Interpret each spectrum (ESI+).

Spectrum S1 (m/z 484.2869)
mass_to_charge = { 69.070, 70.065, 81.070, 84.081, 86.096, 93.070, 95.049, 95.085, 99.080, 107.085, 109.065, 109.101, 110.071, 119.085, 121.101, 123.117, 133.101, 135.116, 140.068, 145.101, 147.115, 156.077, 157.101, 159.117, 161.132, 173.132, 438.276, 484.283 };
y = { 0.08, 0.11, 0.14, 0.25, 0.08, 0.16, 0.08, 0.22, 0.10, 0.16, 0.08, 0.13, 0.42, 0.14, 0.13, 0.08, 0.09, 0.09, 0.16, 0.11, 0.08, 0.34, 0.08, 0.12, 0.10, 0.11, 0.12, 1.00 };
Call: Low-mass fragments fit 173.132 C13H17+, 161.132 C12H17+, 159.117 C12H15+, 157.101 C12H13+, 145.101 C11H13+, 135.116 C10H15+, 133.101 C10H13+, 123.117 C9H15+, 119.085 C9H11+, 109.101 C8H13+, 107.085 C8H11+, 95.085 C7H11+, 93.070 C7H9+, 86.096 C5H12N+, 84.081 C5H10N+, 81.070 C6H9+, 70.065 C4H8N+, 69.070 C5H9+. It comes off at 204 s.

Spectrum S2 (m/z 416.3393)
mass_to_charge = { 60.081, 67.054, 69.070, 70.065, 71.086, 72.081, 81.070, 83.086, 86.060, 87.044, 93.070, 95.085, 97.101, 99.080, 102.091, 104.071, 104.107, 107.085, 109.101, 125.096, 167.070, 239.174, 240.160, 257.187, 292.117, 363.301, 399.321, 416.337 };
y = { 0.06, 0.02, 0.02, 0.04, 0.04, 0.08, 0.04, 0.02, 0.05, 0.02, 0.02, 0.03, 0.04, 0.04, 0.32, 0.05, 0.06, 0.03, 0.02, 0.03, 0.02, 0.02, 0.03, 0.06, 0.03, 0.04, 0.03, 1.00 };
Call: Low-mass fragments fit 109.101 C8H13+, 107.085 C8H11+, 104.107 C5H14NO+, 104.071 C4H10NO2+, 97.101 C7H13+, 95.085 C7H11+, 93.070 C7H9+, 87.044 C4H7O2+, 86.060 C4H8NO+, 83.086 C6H11+, 81.070 C6H9+, 72.081 C4H10N+, 71.086 C5H11+, 70.065 C4H8N+, 69.070 C5H9+, 67.054 C5H7+, 60.081 C3H10N+. It comes off at 204 s.

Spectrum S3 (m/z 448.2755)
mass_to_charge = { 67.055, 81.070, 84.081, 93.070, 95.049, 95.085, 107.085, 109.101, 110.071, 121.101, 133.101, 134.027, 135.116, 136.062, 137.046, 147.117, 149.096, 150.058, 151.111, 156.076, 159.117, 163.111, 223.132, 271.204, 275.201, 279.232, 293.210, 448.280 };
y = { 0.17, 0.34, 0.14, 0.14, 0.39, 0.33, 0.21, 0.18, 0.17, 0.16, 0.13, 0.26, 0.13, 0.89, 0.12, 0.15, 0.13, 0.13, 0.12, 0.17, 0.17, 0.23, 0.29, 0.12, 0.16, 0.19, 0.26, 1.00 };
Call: Low-mass fragments fit 159.117 C12H15+, 149.096 C10H13O+, 147.117 C11H15+, 135.116 C10H15+, 133.101 C10H13+, 109.101 C8H13+, 107.085 C8H11+, 95.085 C7H11+, 93.070 C7H9+, 84.081 C5H10N+, 81.070 C6H9+, 67.055 C5H7+. It comes off at 204 s.

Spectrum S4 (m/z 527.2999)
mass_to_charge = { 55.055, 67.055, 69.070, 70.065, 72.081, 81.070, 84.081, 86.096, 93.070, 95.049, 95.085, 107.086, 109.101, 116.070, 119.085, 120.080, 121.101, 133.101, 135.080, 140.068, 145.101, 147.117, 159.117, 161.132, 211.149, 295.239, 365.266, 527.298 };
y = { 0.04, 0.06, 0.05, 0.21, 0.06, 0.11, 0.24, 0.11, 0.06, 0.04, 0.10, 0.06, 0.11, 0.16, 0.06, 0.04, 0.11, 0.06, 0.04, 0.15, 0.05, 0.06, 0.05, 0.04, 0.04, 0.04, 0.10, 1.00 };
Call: Low-mass fragments fit 161.132 C12H17+, 159.117 C12H15+, 147.117 C11H15+, 145.101 C11H13+, 133.101 C10H13+, 120.080 C8H10N+, 119.085 C9H11+, 116.070 C5H10NO2+, 109.101 C8H13+, 107.086 C8H11+, 95.085 C7H11+, 93.070 C7H9+, 86.096 C5H12N+, 84.081 C5H10N+, 81.070 C6H9+, 72.081 C4H10N+, 70.065 C4H8N+, 69.070 C5H9+, 67.055 C5H7+, 55.055 C4H7+. It comes off at 205 s.

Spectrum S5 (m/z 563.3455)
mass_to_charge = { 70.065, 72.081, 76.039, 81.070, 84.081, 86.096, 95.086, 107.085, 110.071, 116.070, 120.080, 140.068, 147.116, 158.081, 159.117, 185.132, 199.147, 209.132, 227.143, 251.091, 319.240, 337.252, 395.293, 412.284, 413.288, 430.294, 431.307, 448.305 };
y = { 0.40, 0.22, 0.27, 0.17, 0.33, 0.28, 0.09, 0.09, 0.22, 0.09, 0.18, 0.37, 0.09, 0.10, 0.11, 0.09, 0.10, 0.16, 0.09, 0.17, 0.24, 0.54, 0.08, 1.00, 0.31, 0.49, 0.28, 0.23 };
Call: Low-mass fragments fit 159.117 C12H15+, 147.116 C11H15+, 120.080 C8H10N+, 116.070 C5H10NO2+, 110.071 C5H8N3+, 107.085 C8H11+, 95.086 C7H11+, 86.096 C5H12N+, 84.081 C5H10N+, 81.070 C6H9+, 76.039 C2H6NO2+, 72.081 C4H10N+, 70.065 C4H8N+. It comes off at 205 s.

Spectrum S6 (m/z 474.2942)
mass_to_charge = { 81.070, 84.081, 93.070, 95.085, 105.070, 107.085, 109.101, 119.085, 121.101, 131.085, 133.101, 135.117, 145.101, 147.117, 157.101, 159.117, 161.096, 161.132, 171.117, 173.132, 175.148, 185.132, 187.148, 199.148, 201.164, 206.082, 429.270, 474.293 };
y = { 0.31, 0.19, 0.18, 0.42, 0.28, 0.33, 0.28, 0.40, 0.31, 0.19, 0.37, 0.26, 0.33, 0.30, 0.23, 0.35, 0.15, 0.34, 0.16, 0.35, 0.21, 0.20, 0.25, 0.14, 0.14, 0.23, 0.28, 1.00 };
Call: Ion C24H41N3NaO5+, likely [M+Na]+ of C24H41N3O5; structure open. This ion alone may not settle the call. It comes off at 205 s.
Assigned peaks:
- 81.070 C6H9+
- 84.081 C5H10N+
- 93.070 C7H9+
- 95.085 C7H11+
- 105.070 C8H9+
- 107.085 C8H11+
- 109.101 C8H13+
- 119.085 C9H11+
- 131.085 C10H11+
- 133.101 C10H13+
- 135.117 C10H15+
- 145.101 C11H13+
- 147.117 C11H15+
- 157.101 C12H13+
- 159.117 C12H15+
- 161.096 C11H13O+
- 161.132 C12H17+
- 171.117 C13H15+
- 173.132 C13H17+
- 175.148 C13H19+
- 185.132 C14H17+
- 187.148 C14H19+
- 199.148 C15H19+
- 201.164 C15H21+
- 206.082 C11H12NO3+
- 429.270 C23H38N2NaO4+ loss of CH3NO
- 474.293 C24H41N3NaO5+ precursor

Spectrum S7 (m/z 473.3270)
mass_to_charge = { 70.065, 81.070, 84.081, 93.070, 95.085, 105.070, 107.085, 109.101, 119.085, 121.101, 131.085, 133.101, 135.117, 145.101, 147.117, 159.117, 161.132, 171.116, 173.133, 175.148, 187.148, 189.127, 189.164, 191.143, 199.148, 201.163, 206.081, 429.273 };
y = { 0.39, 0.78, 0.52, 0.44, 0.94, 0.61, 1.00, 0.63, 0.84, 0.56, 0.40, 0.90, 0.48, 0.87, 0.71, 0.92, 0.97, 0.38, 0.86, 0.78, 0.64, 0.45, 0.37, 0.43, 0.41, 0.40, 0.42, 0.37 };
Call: Low-mass fragments fit 173.133 C13H17+, 171.116 C13H15+, 161.132 C12H17+, 159.117 C12H15+, 147.117 C11H15+, 145.101 C11H13+, 135.117 C10H15+, 133.101 C10H13+, 131.085 C10H11+, 119.085 C9H11+, 109.101 C8H13+, 107.085 C8H11+, 105.070 C8H9+, 95.085 C7H11+, 93.070 C7H9+, 84.081 C5H10N+, 81.070 C6H9+, 70.065 C4H8N+. It comes off at 206 s.

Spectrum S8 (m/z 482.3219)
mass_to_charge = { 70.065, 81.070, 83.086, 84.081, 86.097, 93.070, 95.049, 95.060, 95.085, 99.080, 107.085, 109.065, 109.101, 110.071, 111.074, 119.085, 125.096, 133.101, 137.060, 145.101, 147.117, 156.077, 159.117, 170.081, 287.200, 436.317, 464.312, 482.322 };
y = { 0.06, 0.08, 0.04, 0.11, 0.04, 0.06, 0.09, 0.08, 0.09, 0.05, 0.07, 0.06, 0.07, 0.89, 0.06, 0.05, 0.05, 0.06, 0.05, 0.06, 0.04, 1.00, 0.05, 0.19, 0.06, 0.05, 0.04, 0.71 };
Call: Candidate ion formulas, none certain: C25H44N3O6+, score 0.60. Top candidate: [M+H]+ of C25H43N3O6. If C25H44N3O6+: main product ions: 464.312 C25H42N3O5+, 436.317 C24H42N3O4+, 287.200 C19H27O2+, 170.081 C8H12NO3+, 159.117 C12H15+, 156.077 C6H10N3O2+, 147.117 C11H15+, 145.101 C11H13+, 137.060 C8H9O2+, 133.101 C10H13+, 125.096 C8H13O+, 119.085 C9H11+, 110.071 C5H8N3+, 109.101 C8H13+, 109.065 C7H9O+, 107.085 C8H11+, 99.080 C6H11O+, 95.085 C7H11+, 95.060 C5H7N2+, 95.049 C6H7O+, 93.070 C7H9+, 86.097 C5H12N+, 84.081 C5H10N+, 81.070 C6H9+, 70.065 C4H8N+. It comes off at 206 s.

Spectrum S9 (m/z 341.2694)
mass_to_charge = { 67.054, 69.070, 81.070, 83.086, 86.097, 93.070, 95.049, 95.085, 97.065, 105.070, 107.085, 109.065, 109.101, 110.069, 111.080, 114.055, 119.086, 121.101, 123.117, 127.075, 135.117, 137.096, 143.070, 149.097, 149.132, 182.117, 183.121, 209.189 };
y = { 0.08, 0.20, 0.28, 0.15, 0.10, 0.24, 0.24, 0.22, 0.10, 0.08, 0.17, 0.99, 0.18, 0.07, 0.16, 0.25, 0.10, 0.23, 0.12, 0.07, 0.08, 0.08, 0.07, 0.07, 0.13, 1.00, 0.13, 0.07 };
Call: The ion is C20H37O4+. It comes off at 206 s.
Assigned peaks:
- 67.054 C5H7+
- 69.070 C5H9+
- 81.070 C6H9+
- 83.086 C6H11+
- 93.070 C7H9+
- 95.049 C6H7O+
- 95.085 C7H11+
- 97.065 C6H9O+
- 105.070 C8H9+
- 107.085 C8H11+
- 109.065 C7H9O+
- 109.101 C8H13+
- 111.080 C7H11O+
- 119.086 C9H11+
- 123.117 C9H15+
- 127.075 C7H11O2+
- 135.117 C10H15+
- 137.096 C9H13O+
- 143.070 C7H11O3+ loss of C13H26O
- 149.097 C10H13O+ loss of C10H24O3
- 149.132 C11H17+ loss of C9H20O4
- 209.189 C14H25O+ loss of C6H12O3

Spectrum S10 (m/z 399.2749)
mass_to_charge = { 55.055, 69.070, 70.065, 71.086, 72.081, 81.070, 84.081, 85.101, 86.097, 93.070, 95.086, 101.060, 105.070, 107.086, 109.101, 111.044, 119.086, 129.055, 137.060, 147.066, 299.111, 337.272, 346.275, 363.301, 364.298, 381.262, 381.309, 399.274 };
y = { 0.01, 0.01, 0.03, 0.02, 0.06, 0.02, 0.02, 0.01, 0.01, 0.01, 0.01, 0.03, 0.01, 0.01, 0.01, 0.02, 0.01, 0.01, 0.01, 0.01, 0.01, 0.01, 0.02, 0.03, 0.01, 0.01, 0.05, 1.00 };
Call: Low-mass fragments fit 129.055 C6H9O3+, 119.086 C9H11+, 111.044 C6H7O2+, 109.101 C8H13+, 107.086 C8H11+, 105.070 C8H9+, 95.086 C7H11+, 93.070 C7H9+, 86.097 C5H12N+, 85.101 C6H13+, 84.081 C5H10N+, 81.070 C6H9+, 72.081 C4H10N+, 71.086 C5H11+, 70.065 C4H8N+, 69.070 C5H9+, 55.055 C4H7+. It comes off at 207 s.

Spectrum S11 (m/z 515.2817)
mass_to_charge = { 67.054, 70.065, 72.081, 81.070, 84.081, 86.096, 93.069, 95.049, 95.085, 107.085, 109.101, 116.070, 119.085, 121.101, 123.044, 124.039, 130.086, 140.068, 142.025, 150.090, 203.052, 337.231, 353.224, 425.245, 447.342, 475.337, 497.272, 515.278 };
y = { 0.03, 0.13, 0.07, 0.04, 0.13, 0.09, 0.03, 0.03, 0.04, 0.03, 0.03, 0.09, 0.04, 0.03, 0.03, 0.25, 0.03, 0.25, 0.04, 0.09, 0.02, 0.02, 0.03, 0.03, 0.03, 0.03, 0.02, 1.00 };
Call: Low-mass fragments fit 119.085 C9H11+, 116.070 C5H10NO2+, 109.101 C8H13+, 107.085 C8H11+, 95.085 C7H11+, 93.069 C7H9+, 86.096 C5H12N+, 84.081 C5H10N+, 81.070 C6H9+, 72.081 C4H10N+, 70.065 C4H8N+, 67.054 C5H7+. It comes off at 207 s.

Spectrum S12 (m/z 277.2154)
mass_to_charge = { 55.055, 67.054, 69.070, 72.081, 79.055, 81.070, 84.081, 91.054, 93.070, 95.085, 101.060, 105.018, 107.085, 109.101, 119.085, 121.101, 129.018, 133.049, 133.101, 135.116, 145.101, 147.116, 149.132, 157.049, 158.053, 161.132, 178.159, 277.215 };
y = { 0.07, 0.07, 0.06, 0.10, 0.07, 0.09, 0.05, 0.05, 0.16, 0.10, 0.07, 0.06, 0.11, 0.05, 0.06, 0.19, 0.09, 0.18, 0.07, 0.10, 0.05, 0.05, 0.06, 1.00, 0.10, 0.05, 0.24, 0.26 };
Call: The ion is C18H29O2+. Much of the strong signal is not assigned to this ion. It comes off at 207 s.

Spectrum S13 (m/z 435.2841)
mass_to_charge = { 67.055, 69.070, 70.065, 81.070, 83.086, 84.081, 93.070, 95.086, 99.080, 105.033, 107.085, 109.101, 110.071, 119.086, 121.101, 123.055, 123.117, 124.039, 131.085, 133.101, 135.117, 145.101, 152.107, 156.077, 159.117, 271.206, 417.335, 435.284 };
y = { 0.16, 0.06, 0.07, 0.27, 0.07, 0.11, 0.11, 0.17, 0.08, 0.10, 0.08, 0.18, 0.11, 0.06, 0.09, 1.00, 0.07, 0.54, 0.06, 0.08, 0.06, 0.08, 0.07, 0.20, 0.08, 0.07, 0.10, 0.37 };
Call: Ion formula probably C24H39N2O5+. This scan alone may not settle the call. It comes off at 207 s.
Assigned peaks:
- 67.055 C5H7+
- 69.070 C5H9+
- 70.065 C4H8N+
- 81.070 C6H9+
- 83.086 C6H11+
- 84.081 C5H10N+
- 93.070 C7H9+
- 95.086 C7H11+
- 99.080 C6H11O+
- 105.033 C7H5O+
- 107.085 C8H11+
- 109.101 C8H13+
- 119.086 C9H11+
- 123.055 C6H7N2O+
- 123.117 C9H15+
- 124.039 C6H6NO2+
- 131.085 C10H11+
- 133.101 C10H13+
- 135.117 C10H15+
- 145.101 C11H13+
- 152.107 C9H14NO+
- 159.117 C12H15+
- 271.206 C19H27O+ loss of C5H12N2O4
- 435.284 C24H39N2O5+ precursor

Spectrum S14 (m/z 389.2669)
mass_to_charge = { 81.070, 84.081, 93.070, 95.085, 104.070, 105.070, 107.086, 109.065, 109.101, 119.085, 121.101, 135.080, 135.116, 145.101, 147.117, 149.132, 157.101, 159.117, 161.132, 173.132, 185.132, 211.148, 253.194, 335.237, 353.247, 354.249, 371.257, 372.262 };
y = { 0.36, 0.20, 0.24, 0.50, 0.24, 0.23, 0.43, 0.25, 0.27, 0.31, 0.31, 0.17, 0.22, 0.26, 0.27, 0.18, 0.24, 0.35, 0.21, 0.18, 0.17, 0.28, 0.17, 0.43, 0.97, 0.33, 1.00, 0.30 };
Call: Precursor loses H2O to 371.257, 2 H2O to 353.247, 3 H2O to 335.237. Low-mass fragments fit 173.132 C13H17+, 161.132 C12H17+, 159.117 C12H15+, 157.101 C12H13+, 149.132 C11H17+, 147.117 C11H15+, 145.101 C11H13+, 135.116 C10H15+, 119.085 C9H11+, 109.101 C8H13+, 107.086 C8H11+, 105.070 C8H9+, 104.070 C4H10NO2+, 95.085 C7H11+, 93.070 C7H9+, 84.081 C5H10N+, 81.070 C6H9+. It comes off at 208 s.

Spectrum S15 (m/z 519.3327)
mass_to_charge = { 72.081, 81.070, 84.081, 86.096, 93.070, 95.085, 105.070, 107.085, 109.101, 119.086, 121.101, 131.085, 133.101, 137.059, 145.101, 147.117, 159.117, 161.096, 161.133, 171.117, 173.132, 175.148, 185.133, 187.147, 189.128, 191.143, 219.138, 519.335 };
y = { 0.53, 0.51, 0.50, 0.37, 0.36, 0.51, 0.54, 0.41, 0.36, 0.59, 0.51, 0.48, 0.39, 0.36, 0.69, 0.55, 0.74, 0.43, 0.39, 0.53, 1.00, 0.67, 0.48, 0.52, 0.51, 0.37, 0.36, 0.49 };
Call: Low-mass fragments fit 173.132 C13H17+, 171.117 C13H15+, 161.133 C12H17+, 159.117 C12H15+, 147.117 C11H15+, 145.101 C11H13+, 133.101 C10H13+, 131.085 C10H11+, 119.086 C9H11+, 109.101 C8H13+, 107.085 C8H11+, 105.070 C8H9+, 95.085 C7H11+, 93.070 C7H9+, 86.096 C5H12N+, 84.081 C5H10N+, 81.070 C6H9+, 72.081 C4H10N+. It comes off at 208 s.

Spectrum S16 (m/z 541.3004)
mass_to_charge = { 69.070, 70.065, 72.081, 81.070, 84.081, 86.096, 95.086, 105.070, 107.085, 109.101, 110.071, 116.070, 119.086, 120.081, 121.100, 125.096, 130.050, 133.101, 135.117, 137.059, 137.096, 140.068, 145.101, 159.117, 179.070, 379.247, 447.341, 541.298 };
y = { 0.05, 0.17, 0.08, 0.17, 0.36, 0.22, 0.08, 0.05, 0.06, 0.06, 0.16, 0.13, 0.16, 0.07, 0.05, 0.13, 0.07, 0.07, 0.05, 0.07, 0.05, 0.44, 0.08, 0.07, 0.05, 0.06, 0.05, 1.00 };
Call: Precursor loses C6H10O5 to 379.247. Low-mass fragments fit 159.117 C12H15+, 145.101 C11H13+, 135.117 C10H15+, 133.101 C10H13+, 130.050 C5H8NO3+, 120.081 C8H10N+, 119.086 C9H11+, 116.070 C5H10NO2+, 109.101 C8H13+, 107.085 C8H11+, 105.070 C8H9+, 95.086 C7H11+, 86.096 C5H12N+, 84.081 C5H10N+, 81.070 C6H9+, 72.081 C4H10N+, 70.065 C4H8N+, 69.070 C5H9+. It comes off at 209 s.

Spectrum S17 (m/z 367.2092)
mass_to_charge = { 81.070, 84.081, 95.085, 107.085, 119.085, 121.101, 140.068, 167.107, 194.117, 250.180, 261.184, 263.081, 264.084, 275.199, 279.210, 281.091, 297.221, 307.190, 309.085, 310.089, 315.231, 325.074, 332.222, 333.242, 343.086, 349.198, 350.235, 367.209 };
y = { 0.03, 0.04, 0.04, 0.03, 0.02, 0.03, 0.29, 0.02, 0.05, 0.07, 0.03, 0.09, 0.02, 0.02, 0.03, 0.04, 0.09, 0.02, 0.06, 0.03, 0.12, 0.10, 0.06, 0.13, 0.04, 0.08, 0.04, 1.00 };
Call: Precursor loses H2O to 349.198. Low-mass fragments fit 119.085 C9H11+, 107.085 C8H11+, 95.085 C7H11+, 84.081 C5H10N+, 81.070 C6H9+. It comes off at 209 s.

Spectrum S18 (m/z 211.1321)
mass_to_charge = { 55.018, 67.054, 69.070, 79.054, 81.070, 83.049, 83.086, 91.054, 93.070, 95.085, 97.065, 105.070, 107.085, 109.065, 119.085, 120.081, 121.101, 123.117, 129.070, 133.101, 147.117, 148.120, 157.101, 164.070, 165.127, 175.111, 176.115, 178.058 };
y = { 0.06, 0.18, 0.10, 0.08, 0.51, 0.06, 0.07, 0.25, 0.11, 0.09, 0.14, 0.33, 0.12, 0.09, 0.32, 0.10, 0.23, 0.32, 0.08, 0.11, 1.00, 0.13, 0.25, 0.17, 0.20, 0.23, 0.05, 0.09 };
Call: Tentatively the lipid FA 12:2;O2 (C12H20O4, [M+H-H2O]+). It comes off at 210 s.
Assigned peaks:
- 55.018 C3H3O+ loss of C9H16O2
- 67.054 C5H7+ loss of C7H12O3
- 69.070 C5H9+ loss of C7H10O3
- 79.054 C6H7+ loss of C6H12O3
- 81.070 C6H9+ loss of C6H10O3
- 83.049 C5H7O+ loss of C7H12O2
- 83.086 C6H11+ loss of C6H8O3
- 91.054 C7H7+ loss of C5H12O3
- 93.070 C7H9+ loss of C5H10O3
- 95.085 C7H11+ loss of C5H8O3
- 97.065 C6H9O+ loss of C6H10O2
- 105.070 C8H9+ loss of C4H10O3
- 107.085 C8H11+ loss of C4H8O3
- 109.065 C7H9O+ loss of C5H10O2
- 119.085 C9H11+ loss of C3H8O3
- 123.117 C9H15+ loss of C3H4O3
- 129.070 C10H9+ loss of C2H10O3
- 133.101 C10H13+ loss of C2H6O3
- 147.117 C11H15+ loss of CH2O2 + H2O
- 157.101 C12H13+ loss of 3 H2O
- 165.127 C11H17O+ loss of CH2O2
- 175.111 C12H15O+ loss of 2 H2O

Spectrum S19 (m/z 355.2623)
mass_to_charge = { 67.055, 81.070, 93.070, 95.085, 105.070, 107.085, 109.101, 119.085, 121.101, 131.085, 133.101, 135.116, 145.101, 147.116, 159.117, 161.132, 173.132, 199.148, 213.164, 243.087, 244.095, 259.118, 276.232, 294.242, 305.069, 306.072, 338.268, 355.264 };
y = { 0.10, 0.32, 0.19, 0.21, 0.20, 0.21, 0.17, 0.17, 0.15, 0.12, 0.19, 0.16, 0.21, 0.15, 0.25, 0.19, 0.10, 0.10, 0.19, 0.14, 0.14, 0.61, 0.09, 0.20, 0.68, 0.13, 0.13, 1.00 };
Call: Ion formula probably C24H35O2+. It comes off at 211 s.
Assigned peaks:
- 67.055 C5H7+
- 81.070 C6H9+
- 93.070 C7H9+
- 95.085 C7H11+
- 105.070 C8H9+
- 107.085 C8H11+
- 109.101 C8H13+
- 119.085 C9H11+
- 131.085 C10H11+
- 133.101 C10H13+
- 135.116 C10H15+
- 145.101 C11H13+
- 147.116 C11H15+
- 159.117 C12H15+ loss of C12H20O2
- 161.132 C12H17+ loss of C12H18O2
- 173.132 C13H17+ loss of C11H18O2
- 199.148 C15H19+ loss of C9H16O2
- 213.164 C16H21+ loss of C8H14O2
- 355.264 C24H35O2+ precursor

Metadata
Species: Mus musculus
Acquired on: Q Exactive
Study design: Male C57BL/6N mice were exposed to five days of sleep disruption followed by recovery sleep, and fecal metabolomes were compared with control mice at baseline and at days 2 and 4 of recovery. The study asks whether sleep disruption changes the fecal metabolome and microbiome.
Method: C18 UHPLC, Q Exactive, positive mode
Material: feces
Strain: C57BL/6N
Title: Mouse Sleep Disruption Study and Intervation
